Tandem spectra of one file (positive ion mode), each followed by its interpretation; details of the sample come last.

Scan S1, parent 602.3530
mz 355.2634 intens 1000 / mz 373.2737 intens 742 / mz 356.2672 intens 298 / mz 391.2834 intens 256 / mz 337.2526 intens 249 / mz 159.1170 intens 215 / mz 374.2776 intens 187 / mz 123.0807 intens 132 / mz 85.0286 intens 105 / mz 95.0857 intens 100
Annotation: Best ion formula, uncertain: C30H52NO11+. RT 217 s.

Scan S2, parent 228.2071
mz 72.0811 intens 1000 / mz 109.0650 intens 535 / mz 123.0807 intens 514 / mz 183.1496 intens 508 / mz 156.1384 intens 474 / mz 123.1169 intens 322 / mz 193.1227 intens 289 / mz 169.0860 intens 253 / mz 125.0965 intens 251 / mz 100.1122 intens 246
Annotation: Best ion formula, uncertain: C12H26N3O+. This scan alone may not settle the call. Estimated probability 0.90. RT 191 s.
Fragment ions: m/z 183.1496 C10H19N2O+ (C2H7N lost); m/z 156.1384 C9H18NO+ (C3H8N2 lost); m/z 125.0965 C8H13O+ (C4H13N3 lost); m/z 123.1169 C9H15+ (C3H11N3O lost); m/z 109.0650 C7H9O+ (C5H17N3 lost); m/z 100.1122 C6H14N+ (C6H12N2O lost); m/z 72.0811 C4H10N+ (C8H16N2O lost)

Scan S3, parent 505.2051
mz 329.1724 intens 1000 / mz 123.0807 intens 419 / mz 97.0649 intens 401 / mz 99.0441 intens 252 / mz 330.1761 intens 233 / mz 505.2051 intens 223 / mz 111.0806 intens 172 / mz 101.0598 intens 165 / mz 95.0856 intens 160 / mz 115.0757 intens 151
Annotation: Ion C24H34NaO10+, likely [M+Na]+ of C24H34O10; structure open. Estimated probability 0.85. RT 226 s.
Fragment ions: m/z 505.2051 C24H34NaO10+ precursor; m/z 329.1724 C18H26NaO4+ (C6H8O6 lost); m/z 115.0757 C6H11O2+; m/z 111.0806 C7H11O+; m/z 101.0598 C5H9O2+; m/z 99.0441 C5H7O2+; m/z 97.0649 C6H9O+; m/z 95.0856 C7H11+

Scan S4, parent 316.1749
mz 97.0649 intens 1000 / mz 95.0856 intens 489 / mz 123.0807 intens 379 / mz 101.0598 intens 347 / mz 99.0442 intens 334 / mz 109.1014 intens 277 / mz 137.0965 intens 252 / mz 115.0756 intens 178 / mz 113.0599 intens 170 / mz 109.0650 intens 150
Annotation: Best ion formula, uncertain: C15H26NO6+. Estimated probability 0.54. RT 191 s.
Fragment ions: m/z 137.0965 C9H13O+ (C6H13NO5 lost); m/z 115.0756 C6H11O2+; m/z 113.0599 C6H9O2+; m/z 109.1014 C8H13+; m/z 109.0650 C7H9O+; m/z 101.0598 C5H9O2+; m/z 99.0442 C5H7O2+; m/z 97.0649 C6H9O+; m/z 95.0856 C7H11+

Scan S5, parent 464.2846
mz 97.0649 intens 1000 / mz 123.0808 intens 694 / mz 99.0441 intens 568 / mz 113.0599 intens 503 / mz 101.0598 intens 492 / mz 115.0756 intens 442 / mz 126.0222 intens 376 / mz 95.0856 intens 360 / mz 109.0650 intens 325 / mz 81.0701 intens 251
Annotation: Ion C22H42NO9+, likely [M+NH4]+ of C22H38O9; structure open. Estimated probability 0.73. RT 211 s.
Fragment ions: m/z 115.0756 C6H11O2+; m/z 113.0599 C6H9O2+; m/z 109.0650 C7H9O+; m/z 101.0598 C5H9O2+; m/z 99.0441 C5H7O2+; m/z 97.0649 C6H9O+; m/z 95.0856 C7H11+; m/z 81.0701 C6H9+

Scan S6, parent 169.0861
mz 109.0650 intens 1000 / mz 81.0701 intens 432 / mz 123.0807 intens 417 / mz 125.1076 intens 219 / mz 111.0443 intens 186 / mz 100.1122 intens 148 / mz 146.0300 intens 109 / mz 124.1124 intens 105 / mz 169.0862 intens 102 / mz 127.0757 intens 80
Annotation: Ion C9H13O3+, likely [M+H]+ of C9H12O3; structure open. Estimated probability 0.81. RT 187 s.
Ranked candidates for C9H12O3 [M+H]+: 3-methyl-2-(3-oxobutyl)-2H-furan-5-one, CC(=O)CCC1OC(=O)C=C1C, p=0.09; 3,5-dimethyl-5-(2-oxopropyl)furan-2-one, CC(=O)CC1(C)C=C(C)C(=O)O1, p=0.05; CC(=O)CCC1=C(C)COC1=O (in silico), p=0.04; not listed, p=0.82
Fragment ions: m/z 169.0862 C9H13O3+ precursor; m/z 127.0757 C7H11O2+ (C2H2O lost); m/z 111.0443 C6H7O2+ (C3H6O lost); m/z 109.0650 C7H9O+ (C2H4O2 lost); m/z 81.0701 C6H9+ (C3H4O3 lost)

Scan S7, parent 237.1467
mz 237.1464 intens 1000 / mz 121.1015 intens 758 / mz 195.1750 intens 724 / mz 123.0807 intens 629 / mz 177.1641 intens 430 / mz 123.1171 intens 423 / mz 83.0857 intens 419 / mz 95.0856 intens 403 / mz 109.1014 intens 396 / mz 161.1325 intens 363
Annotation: Ion C12H22NaO3+, likely [M+Na]+ of C12H22O3; structure open. This ion alone may not settle the call. Estimated probability 0.83. RT 239 s.
Fragment ions: m/z 237.1464 C12H22NaO3+ precursor; m/z 161.1325 C12H17+ (H5NaO3 lost); m/z 123.1171 C9H15+ (C3H7NaO3 lost); m/z 109.1014 C8H13+ (C4H9NaO3 lost); m/z 95.0856 C7H11+ (C5H11NaO3 lost); m/z 83.0857 C6H11+ (C6H11NaO3 lost)

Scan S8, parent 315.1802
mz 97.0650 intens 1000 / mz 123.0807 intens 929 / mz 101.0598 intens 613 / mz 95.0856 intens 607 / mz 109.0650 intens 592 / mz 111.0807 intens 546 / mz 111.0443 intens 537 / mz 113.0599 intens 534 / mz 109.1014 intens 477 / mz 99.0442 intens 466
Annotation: Best ion formula, uncertain: C16H27O6+. Estimated probability 0.65. RT 221 s.
Fragment ions: m/z 113.0599 C6H9O2+; m/z 111.0807 C7H11O+; m/z 111.0443 C6H7O2+; m/z 109.1014 C8H13+; m/z 109.0650 C7H9O+; m/z 101.0598 C5H9O2+; m/z 99.0442 C5H7O2+; m/z 97.0650 C6H9O+; m/z 95.0856 C7H11+

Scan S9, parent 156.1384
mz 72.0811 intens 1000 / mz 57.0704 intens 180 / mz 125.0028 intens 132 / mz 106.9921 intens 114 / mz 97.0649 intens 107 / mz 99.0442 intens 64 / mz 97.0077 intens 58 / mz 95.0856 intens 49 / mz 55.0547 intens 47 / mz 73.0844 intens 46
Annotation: Ion C9H18NO+, likely [M+H]+ of C9H17NO; structure open. Estimated probability 0.78. RT 192 s.
Fragment ions: m/z 97.0649 C6H9O+ (C3H9N lost); m/z 95.0856 C7H11+ (C2H7NO lost); m/z 72.0811 C4H10N+ (C5H8O lost); m/z 57.0704 C4H9+ (C5H9NO lost); m/z 55.0547 C4H7+ (C5H11NO lost)

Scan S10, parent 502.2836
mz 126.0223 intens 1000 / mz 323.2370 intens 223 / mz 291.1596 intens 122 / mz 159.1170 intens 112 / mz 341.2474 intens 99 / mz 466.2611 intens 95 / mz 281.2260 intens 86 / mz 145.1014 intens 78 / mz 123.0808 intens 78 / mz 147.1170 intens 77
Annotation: Ion C25H44NO7S+, likely [M+H]+ of C25H43NO7S; structure open. Class: Steroids and steroid derivatives. Estimated probability 0.91. RT 186 s.
Ranked candidates for C25H43NO7S [M+H]+: CC(CC(=O)NCCS(=O)(=O)O)C1CCC2C3C(O)C(O)C4CC(O)CCC4(C)C3CCC12C (in silico), p=0.12; not listed, p=0.88
Fragment ions: m/z 466.2611 C25H40NO5S+ (2 H2O lost); m/z 341.2474 C23H33O2+ (C2H11NO5S lost); m/z 323.2370 C23H31O+ (C2H13NO6S lost); m/z 291.1596 C17H23O4+; m/z 159.1170 C12H15+; m/z 147.1170 C11H15+; m/z 145.1014 C11H13+; m/z 126.0223 C2H8NO3S+

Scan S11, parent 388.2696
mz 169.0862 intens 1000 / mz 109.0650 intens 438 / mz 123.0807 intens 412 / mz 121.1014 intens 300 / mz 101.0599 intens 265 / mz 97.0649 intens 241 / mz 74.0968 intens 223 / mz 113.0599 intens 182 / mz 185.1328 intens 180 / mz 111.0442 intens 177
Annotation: Best ion formula, uncertain: C20H38NO6+. The call may need more than this one scan. Estimated probability 0.61. RT 193 s.
Fragment ions: m/z 185.1328 C14H17+; m/z 169.0862 C9H13O3+; m/z 113.0599 C6H9O2+; m/z 111.0442 C6H7O2+; m/z 109.0650 C7H9O+; m/z 101.0599 C5H9O2+; m/z 97.0649 C6H9O+

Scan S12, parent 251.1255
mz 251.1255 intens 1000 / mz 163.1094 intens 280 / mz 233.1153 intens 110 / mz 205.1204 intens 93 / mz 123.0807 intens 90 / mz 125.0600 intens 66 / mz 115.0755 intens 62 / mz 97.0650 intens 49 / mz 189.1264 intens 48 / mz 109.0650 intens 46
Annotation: Ion C12H20NaO4+, likely [M+Na]+ of C12H20O4; structure open. Estimated probability 0.90. RT 181 s.
Fragment ions: m/z 251.1255 C12H20NaO4+ precursor; m/z 233.1153 C12H18NaO3+ (H2O lost); m/z 205.1204 C11H18NaO2+ (CH2O2 lost); m/z 163.1094 C9H16NaO+ (C3H4O3 lost); m/z 125.0600 C7H9O2+ (C5H11NaO2 lost); m/z 115.0755 C6H11O2+ (C6H9NaO2 lost); m/z 109.0650 C7H9O+ (C5H11NaO3 lost); m/z 97.0650 C6H9O+ (C6H11NaO3 lost)

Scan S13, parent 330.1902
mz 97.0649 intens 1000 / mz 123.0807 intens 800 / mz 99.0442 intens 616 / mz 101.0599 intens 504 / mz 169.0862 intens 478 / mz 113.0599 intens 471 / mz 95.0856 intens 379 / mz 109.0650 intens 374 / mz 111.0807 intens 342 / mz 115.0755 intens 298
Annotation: Best ion formula, uncertain: C16H28NO6+. Estimated probability 0.59. RT 202 s.
Fragment ions: m/z 169.0862 C9H13O3+ (C7H15NO3 lost); m/z 115.0755 C6H11O2+; m/z 113.0599 C6H9O2+; m/z 111.0807 C7H11O+; m/z 109.0650 C7H9O+; m/z 101.0599 C5H9O2+; m/z 99.0442 C5H7O2+; m/z 97.0649 C6H9O+; m/z 95.0856 C7H11+

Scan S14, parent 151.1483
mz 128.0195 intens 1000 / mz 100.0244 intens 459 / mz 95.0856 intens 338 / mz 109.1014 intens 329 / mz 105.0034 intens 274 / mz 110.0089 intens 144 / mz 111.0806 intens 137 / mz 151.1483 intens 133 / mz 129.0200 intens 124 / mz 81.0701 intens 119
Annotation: Best ion formula, uncertain: C11H19+. Much of the strong signal is not assigned to this ion. RT 241 s.

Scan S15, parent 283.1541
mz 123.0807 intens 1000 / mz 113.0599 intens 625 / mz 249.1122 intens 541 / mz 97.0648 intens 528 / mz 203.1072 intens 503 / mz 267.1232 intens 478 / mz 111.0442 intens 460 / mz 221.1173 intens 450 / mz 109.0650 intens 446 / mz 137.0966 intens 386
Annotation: Ion C15H23O5+, likely [M+H]+ of C15H22O5; structure open. Estimated probability 0.77. RT 210 s.
Fragment ions: m/z 267.1232 C14H19O5+ (CH4 lost); m/z 249.1122 C14H17O4+ (CH6O lost); m/z 221.1173 C13H17O3+ (C2H6O2 lost); m/z 203.1072 C13H15O2+ (C2H8O3 lost); m/z 137.0966 C9H13O+ (C6H10O4 lost); m/z 113.0599 C6H9O2+ (C9H14O3 lost); m/z 111.0442 C6H7O2+ (C9H16O3 lost); m/z 109.0650 C7H9O+ (C8H14O4 lost); m/z 97.0648 C6H9O+ (C9H14O4 lost)

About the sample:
Species: Mus musculus
Acquired on: Q Exactive
Sample: treatment: mono-colonized with Parabacteroides goldsteinii; material: feces
Project: Mono-Colonized GF Reporter Mice
Repository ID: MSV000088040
